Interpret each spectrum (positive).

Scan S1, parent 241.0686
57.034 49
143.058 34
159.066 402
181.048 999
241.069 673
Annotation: [M+Na]+ of C9H14O6, probably triacetin, CC(=O)OCC(COC(C)=O)OC(C)=O. Likely class: Glycerolipids. (p = 0.78). Retention time: 124 s.
Ranked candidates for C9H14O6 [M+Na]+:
78% triacetin, CC(=O)OCC(COC(C)=O)OC(C)=O
22% something else
Fragment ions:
57.034 C3H5O+ loss of C6H9NaO5
159.066 C7H11O4+ loss of C2H3NaO2
181.048 C7H10NaO4+ loss of C2H4O2
241.069 precursor

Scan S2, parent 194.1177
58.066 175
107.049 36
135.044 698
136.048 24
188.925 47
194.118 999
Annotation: Tentatively (4-carboxyphenyl)methyl-trimethylazanium, C[N+](C)(C)Cc1ccc(C(=O)O)cc1 (C11H16NO2, [M]+). (p = 0.58). Retention time: 129 s.
Ranked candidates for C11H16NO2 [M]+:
58% (4-carboxyphenyl)methyl-trimethylazanium, C[N+](C)(C)Cc1ccc(C(=O)O)cc1
6% (3-carboxyphenyl)methyl-trimethylazanium, C[N+](C)(C)Cc1cccc(C(=O)O)c1
36% something else
Fragment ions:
58.066 C3H8N+ loss of C8H8O2
107.049 C7H7O+ loss of C4H9NO
135.044 C8H7O2+ loss of C3H9N
194.118 precursor

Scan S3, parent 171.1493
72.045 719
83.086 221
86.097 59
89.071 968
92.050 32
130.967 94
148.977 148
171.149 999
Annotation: C9H19N2O+; most likely C9H18N2O as [M+H]+. No structure assigned. (p = 0.89). Retention time: 149 s.
Ranked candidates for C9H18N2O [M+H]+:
28% 3-Cyclohexyl-1,1-dimethylurea, CN(C)C(=O)NC1CCCCC1
72% something else
Fragment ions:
72.045 C3H6NO+ loss of C6H13N
83.086 C6H11+ loss of C3H8N2O
86.097 C5H12N+ loss of C4H7NO
89.071 C3H9N2O+ loss of C6H10
171.149 precursor

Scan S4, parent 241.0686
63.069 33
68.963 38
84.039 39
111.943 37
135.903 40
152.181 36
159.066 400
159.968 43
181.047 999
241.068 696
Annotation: Tentatively triacetin, CC(=O)OCC(COC(C)=O)OC(C)=O (C9H14O6, [M+Na]+). (p = 0.55). Retention time: 154 s.
Ranked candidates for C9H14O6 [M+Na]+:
55% triacetin, CC(=O)OCC(COC(C)=O)OC(C)=O
4% dimethyl 3-acetyloxypentanedioate, COC(=O)CC(CC(=O)OC)OC(C)=O
41% something else
Fragment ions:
159.066 C7H11O4+ loss of C2H3NaO2
181.047 C7H10NaO4+ loss of C2H4O2
241.068 precursor

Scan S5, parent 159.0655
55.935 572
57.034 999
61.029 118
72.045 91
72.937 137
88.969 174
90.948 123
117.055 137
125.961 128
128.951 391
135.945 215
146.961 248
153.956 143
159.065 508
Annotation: Ion formula probably C7H11O4+. Retention time: 158 s.

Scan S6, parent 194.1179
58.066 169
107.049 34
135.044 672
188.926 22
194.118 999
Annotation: Tentatively (4-carboxyphenyl)methyl-trimethylazanium, C[N+](C)(C)Cc1ccc(C(=O)O)cc1 (C11H16NO2, [M]+). (p = 0.58). Retention time: 159 s.
Ranked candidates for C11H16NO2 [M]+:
58% (4-carboxyphenyl)methyl-trimethylazanium, C[N+](C)(C)Cc1ccc(C(=O)O)cc1
6% (3-carboxyphenyl)methyl-trimethylazanium, C[N+](C)(C)Cc1cccc(C(=O)O)c1
36% something else
Fragment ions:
58.066 C3H8N+ loss of C8H8O2
107.049 C7H7O+ loss of C4H9NO
135.044 C8H7O2+ loss of C3H9N
194.118 precursor

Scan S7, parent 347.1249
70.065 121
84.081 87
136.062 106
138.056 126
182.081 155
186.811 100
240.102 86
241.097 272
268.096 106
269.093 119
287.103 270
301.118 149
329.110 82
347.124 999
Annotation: Ion formula probably C17H19N2O6+. (p = 0.57). Retention time: 159 s.
Ranked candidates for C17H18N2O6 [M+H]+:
13% O=Cc1cc(CCC(=O)O)c(Cc2[nH]c(C=O)cc2CCC(=O)O)[nH]1
87% something else
Fragment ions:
70.065 C4H8N+
84.081 C5H10N+
138.056 C7H8NO2+
182.081 C9H12NO3+ loss of C8H7NO3
240.102 C15H14NO2+ loss of C2H5NO4
241.097 C14H13N2O2+ loss of C3H6O4
269.093 C15H13N2O3+ loss of C2H6O3
287.103 C15H15N2O4+ loss of C2H4O2
301.118 C16H17N2O4+ loss of CH2O2
347.124 precursor

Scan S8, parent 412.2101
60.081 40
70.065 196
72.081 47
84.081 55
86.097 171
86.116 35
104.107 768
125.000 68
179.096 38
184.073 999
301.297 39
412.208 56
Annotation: Tentatively the lipid LPC 9:1;O (C17H34NO8P, [M+H]+). (p = 0.74). Retention time: 163 s.
Fragment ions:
70.065 C4H8N+
72.081 C4H10N+
84.081 C5H10N+
86.097 C5H12N+
104.107 C5H14NO+
125.000 C2H6O4P+
184.073 C5H15NO4P+
412.208 precursor

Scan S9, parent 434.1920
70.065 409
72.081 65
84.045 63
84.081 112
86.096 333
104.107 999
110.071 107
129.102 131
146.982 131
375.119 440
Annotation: Tentatively the lipid LPC 9:1;O (C17H34NO8P, [M+Na]+). (p = 0.50). Retention time: 166 s.
Fragment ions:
70.065 C4H8N+
72.081 C4H10N+
84.045 C4H6NO+
84.081 C5H10N+
86.096 C5H12N+
104.107 C5H14NO+
146.982 C2H5NaO4P+
375.119 C14H25NaO8P+ loss of C3H9N

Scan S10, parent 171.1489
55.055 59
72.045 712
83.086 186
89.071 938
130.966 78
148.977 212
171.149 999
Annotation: Tentatively 3-Cyclohexyl-1,1-dimethylurea, CN(C)C(=O)NC1CCCCC1 or a related isomer (C9H18N2O, [M+H]+). (p = 0.63). Retention time: 179 s.
Ranked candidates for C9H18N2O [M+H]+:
34% 3-Cyclohexyl-1,1-dimethylurea, CN(C)C(=O)NC1CCCCC1
66% something else
Fragment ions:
55.055 C4H7+ loss of C5H12N2O
72.045 C3H6NO+ loss of C6H13N
83.086 C6H11+ loss of C3H8N2O
89.071 C3H9N2O+ loss of C6H10
171.149 precursor

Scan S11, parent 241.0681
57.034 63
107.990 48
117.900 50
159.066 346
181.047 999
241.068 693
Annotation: [M+Na]+ of C9H14O6, probably triacetin, CC(=O)OCC(COC(C)=O)OC(C)=O. Likely class: Glycerolipids. (p = 0.78). Retention time: 184 s.
Ranked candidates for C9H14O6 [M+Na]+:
78% triacetin, CC(=O)OCC(COC(C)=O)OC(C)=O
22% something else
Fragment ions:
57.034 C3H5O+ loss of C6H9NaO5
159.066 C7H11O4+ loss of C2H3NaO2
181.047 C7H10NaO4+ loss of C2H4O2
241.068 precursor

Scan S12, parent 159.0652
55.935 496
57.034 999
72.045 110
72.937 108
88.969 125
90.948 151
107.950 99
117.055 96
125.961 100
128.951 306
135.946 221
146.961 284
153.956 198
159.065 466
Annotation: Ion formula probably C7H11O4+. Retention time: 188 s.

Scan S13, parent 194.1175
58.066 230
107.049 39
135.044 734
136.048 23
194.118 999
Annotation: Tentatively (4-carboxyphenyl)methyl-trimethylazanium, C[N+](C)(C)Cc1ccc(C(=O)O)cc1 (C11H16NO2, [M]+). (p = 0.58). Retention time: 189 s.
Ranked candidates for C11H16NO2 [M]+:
58% (4-carboxyphenyl)methyl-trimethylazanium, C[N+](C)(C)Cc1ccc(C(=O)O)cc1
6% (3-carboxyphenyl)methyl-trimethylazanium, C[N+](C)(C)Cc1cccc(C(=O)O)c1
36% something else
Fragment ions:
58.066 C3H8N+ loss of C8H8O2
107.049 C7H7O+ loss of C4H9NO
135.044 C8H7O2+ loss of C3H9N
194.118 precursor

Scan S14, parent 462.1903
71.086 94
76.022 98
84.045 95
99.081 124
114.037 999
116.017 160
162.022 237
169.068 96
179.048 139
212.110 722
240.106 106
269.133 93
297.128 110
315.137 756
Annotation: Ion formula probably C19H32N3O8S+. (p = 0.66). Retention time: 203 s.
Fragment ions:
71.086 C5H11+
76.022 C2H6NS+
84.045 C4H6NO+
99.081 C6H11O+
114.037 C5H8NS+
116.017 C4H6NOS+
162.022 C5H8NO3S+
169.068 C9H13OS+
179.048 C5H11N2O3S+
212.110 C11H18NOS+
240.106 C12H18NO2S+
269.133 C13H21N2O2S+ loss of C6H11NO6
315.137 C14H23N2O4S+ loss of C5H9NO4

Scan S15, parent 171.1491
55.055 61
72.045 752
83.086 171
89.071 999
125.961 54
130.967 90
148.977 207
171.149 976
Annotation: C9H19N2O+; most likely C9H18N2O as [M+H]+. No structure assigned. (p = 0.89). Retention time: 210 s.
Ranked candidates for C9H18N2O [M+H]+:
28% 3-Cyclohexyl-1,1-dimethylurea, CN(C)C(=O)NC1CCCCC1
72% something else
Fragment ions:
55.055 C4H7+ loss of C5H12N2O
72.045 C3H6NO+ loss of C6H13N
83.086 C6H11+ loss of C3H8N2O
89.071 C3H9N2O+ loss of C6H10
171.149 precursor

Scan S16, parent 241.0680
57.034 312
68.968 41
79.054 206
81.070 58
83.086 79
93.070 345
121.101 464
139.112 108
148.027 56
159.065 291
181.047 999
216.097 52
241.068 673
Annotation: Tentatively triacetin, CC(=O)OCC(COC(C)=O)OC(C)=O (C9H14O6, [M+Na]+). (p = 0.60). Retention time: 214 s.
Ranked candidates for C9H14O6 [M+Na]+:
60% triacetin, CC(=O)OCC(COC(C)=O)OC(C)=O
8% 1,1-diacetyloxypropan-2-yl acetate, CC(=O)OC(C)C(OC(C)=O)OC(C)=O
5% [1-acetyloxy-3-(2-oxoethoxy)propyl] acetate, CC(=O)OC(CCOCC=O)OC(C)=O
3% 3,3-diacetyloxypropyl acetate, CC(=O)OCCC(OC(C)=O)OC(C)=O
24% something else
Fragment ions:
57.034 C3H5O+ loss of C6H9NaO5
79.054 C6H7+ loss of C3H7NaO6
81.070 C6H9+ loss of C3H5NaO6
83.086 C6H11+ loss of C3H3NaO6
93.070 C7H9+ loss of C2H5NaO6
159.065 C7H11O4+ loss of C2H3NaO2
181.047 C7H10NaO4+ loss of C2H4O2
241.068 precursor

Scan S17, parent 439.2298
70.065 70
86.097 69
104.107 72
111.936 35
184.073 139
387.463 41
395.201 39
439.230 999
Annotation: Fragments with one fitting formula: 104.107 C5H14NO+, 86.097 C5H12N+, 70.065 C4H8N+. Often a marker: 104.107 (choline), 70.065 (proline immonium); isomers are possible. No confident formula. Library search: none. Retention time: 218 s.

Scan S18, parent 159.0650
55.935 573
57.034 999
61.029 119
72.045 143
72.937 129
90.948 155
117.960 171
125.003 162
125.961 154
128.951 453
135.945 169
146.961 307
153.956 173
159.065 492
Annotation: Ion formula probably C7H11O4+. Retention time: 219 s.

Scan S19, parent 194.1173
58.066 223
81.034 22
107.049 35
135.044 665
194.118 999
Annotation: Tentatively (4-carboxyphenyl)methyl-trimethylazanium, C[N+](C)(C)Cc1ccc(C(=O)O)cc1 (C11H16NO2, [M]+). (p = 0.58). Retention time: 219 s.
Ranked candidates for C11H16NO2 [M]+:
58% (4-carboxyphenyl)methyl-trimethylazanium, C[N+](C)(C)Cc1ccc(C(=O)O)cc1
6% (3-carboxyphenyl)methyl-trimethylazanium, C[N+](C)(C)Cc1cccc(C(=O)O)c1
36% something else
Fragment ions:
58.066 C3H8N+ loss of C8H8O2
107.049 C7H7O+ loss of C4H9NO
135.044 C8H7O2+ loss of C3H9N
194.118 precursor

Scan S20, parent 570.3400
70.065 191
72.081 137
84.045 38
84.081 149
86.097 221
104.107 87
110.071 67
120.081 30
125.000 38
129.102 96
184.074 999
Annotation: Tentatively the lipid LPC 18:1;O3 (C26H52NO10P, [M+H]+). This ion alone may not settle the call. (p = 0.57). Retention time: 224 s.
Fragment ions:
70.065 C4H8N+
72.081 C4H10N+
84.081 C5H10N+
86.097 C5H12N+
104.107 C5H14NO+
184.074 C5H15NO4P+

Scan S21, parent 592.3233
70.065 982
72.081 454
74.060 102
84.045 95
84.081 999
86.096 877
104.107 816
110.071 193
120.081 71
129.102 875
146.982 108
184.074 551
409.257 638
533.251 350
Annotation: Tentatively the lipid LPC 18:1;O3 (C26H52NO10P, [M+Na]+). A better scan would help confirm this. (p = 0.51). Retention time: 225 s.
Fragment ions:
70.065 C4H8N+
72.081 C4H10N+
74.060 C3H8NO+
84.045 C4H6NO+
84.081 C5H10N+
86.096 C5H12N+
104.107 C5H14NO+
120.081 C8H10N+
146.982 C2H5NaO4P+
409.257 C21H38NaO6+ loss of C5H14NO4P
533.251 C23H43NaO10P+ loss of C3H9N

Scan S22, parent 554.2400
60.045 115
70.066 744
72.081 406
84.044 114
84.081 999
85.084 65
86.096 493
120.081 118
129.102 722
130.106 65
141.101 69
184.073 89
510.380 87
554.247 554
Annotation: Fragments with one fitting formula: 129.102 C6H13N2O+, 120.081 C8H10N+, 86.096 C5H12N+, 84.081 C5H10N+, 84.044 C4H6NO+, 72.081 C4H10N+, 70.066 C4H8N+, 60.045 C2H6NO+. Often a marker: 84.081 (lysine or pipecolate immonium), 70.066 (proline immonium); isomers are possible. No confident formula. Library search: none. Retention time: 230 s.

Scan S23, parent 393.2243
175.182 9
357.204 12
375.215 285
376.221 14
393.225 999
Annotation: Tentatively 6-keto-PGF1a, CCCCCC(O)C=CC1C(O)CC(O)C1CC(=O)CCCCC(=O)O (C20H34O6, [M+Na]+). Likely class: Fatty Acyls. (p = 0.64). Retention time: 236 s.
Ranked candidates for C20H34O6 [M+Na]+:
64% 6-keto-PGF1a, CCCCCC(O)C=CC1C(O)CC(O)C1CC(=O)CCCCC(=O)O
12% TXB2, CCCCCC(O)C=CC1OC(O)CC(O)C1CC=CCCCC(=O)O
6% 19R-Hydroxy-PGE1, CC(O)CCCC(O)C=CC1C(O)CC(=O)C1CCCCCCC(=O)O
18% something else
Fragment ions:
375.215 C20H32NaO5+ loss of H2O
393.225 precursor

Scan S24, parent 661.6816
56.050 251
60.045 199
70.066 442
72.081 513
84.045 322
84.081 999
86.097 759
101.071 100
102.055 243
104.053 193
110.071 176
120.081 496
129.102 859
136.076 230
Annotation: Fragments with one fitting formula: 136.076 C8H10NO+, 129.102 C6H13N2O+, 120.081 C8H10N+, 110.071 C5H8N3+, 102.055 C4H8NO2+, 101.071 C4H9N2O+, 86.097 C5H12N+, 84.081 C5H10N+, 84.045 C4H6NO+, 72.081 C4H10N+, 70.066 C4H8N+, 60.045 C2H6NO+, 56.050 C3H6N+. Often a marker: 136.076 (tyrosine immonium), 120.081 (phenylalanine immonium), 110.071 (histidine immonium); isomers are possible. No confident formula. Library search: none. Retention time: 239 s.

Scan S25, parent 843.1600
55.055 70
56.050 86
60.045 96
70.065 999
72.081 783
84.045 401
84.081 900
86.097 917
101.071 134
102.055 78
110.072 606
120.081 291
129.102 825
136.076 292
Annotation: Fragments with one fitting formula: 136.076 C8H10NO+, 129.102 C6H13N2O+, 120.081 C8H10N+, 110.072 C5H8N3+, 102.055 C4H8NO2+, 101.071 C4H9N2O+, 86.097 C5H12N+, 84.081 C5H10N+, 84.045 C4H6NO+, 72.081 C4H10N+, 70.065 C4H8N+, 60.045 C2H6NO+, 56.050 C3H6N+, 55.055 C4H7+. Often a marker: 136.076 (tyrosine immonium), 120.081 (phenylalanine immonium), 110.072 (histidine immonium); isomers are possible. No confident formula. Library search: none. Retention time: 244 s.

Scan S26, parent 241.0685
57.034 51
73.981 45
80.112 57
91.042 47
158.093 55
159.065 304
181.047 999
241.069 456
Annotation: [M+Na]+ of C9H14O6, probably triacetin, CC(=O)OCC(COC(C)=O)OC(C)=O. (p = 0.77). Retention time: 245 s.
Ranked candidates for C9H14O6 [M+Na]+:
77% triacetin, CC(=O)OCC(COC(C)=O)OC(C)=O
23% something else
Fragment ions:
57.034 C3H5O+ loss of C6H9NaO5
159.065 C7H11O4+ loss of C2H3NaO2
181.047 C7H10NaO4+ loss of C2H4O2
241.069 precursor

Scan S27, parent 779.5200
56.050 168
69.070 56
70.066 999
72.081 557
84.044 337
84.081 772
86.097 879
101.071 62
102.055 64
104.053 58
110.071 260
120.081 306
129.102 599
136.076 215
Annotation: Fragments with one fitting formula: 136.076 C8H10NO+, 129.102 C6H13N2O+, 120.081 C8H10N+, 110.071 C5H8N3+, 102.055 C4H8NO2+, 101.071 C4H9N2O+, 86.097 C5H12N+, 84.081 C5H10N+, 84.044 C4H6NO+, 72.081 C4H10N+, 70.066 C4H8N+, 69.070 C5H9+, 56.050 C3H6N+. Often a marker: 136.076 (tyrosine immonium), 120.081 (phenylalanine immonium), 110.071 (histidine immonium); isomers are possible. No confident formula. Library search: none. Retention time: 246 s.

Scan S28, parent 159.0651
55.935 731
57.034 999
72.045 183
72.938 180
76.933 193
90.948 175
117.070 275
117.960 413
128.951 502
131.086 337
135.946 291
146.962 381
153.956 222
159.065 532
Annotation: Ion formula probably C7H11O4+. Much of the strong signal is not assigned to this ion. Retention time: 249 s.

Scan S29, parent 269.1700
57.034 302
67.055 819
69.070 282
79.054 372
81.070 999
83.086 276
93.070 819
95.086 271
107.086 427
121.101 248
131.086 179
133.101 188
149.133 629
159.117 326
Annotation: Fragments with one fitting formula: 149.133 C11H17+, 133.101 C10H13+, 121.101 C9H13+, 107.086 C8H11+, 95.086 C7H11+, 93.070 C7H9+, 83.086 C6H11+, 81.070 C6H9+, 79.054 C6H7+, 69.070 C5H9+, 67.055 C5H7+, 57.034 C3H5O+. Tentative formulas, best first: C19H22F+ (score 0.18, explains 85%). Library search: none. Retention time: 250 s.

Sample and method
Sample origin: Mus musculus
Mass spectrometer: Q Exactive
Study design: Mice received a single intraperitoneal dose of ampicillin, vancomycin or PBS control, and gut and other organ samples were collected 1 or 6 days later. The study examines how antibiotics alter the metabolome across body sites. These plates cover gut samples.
Extract: methanol-water (1:1)
Material: colon
Method: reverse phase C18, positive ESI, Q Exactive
Dataset: ABX 3D Mouse Plates 1-16
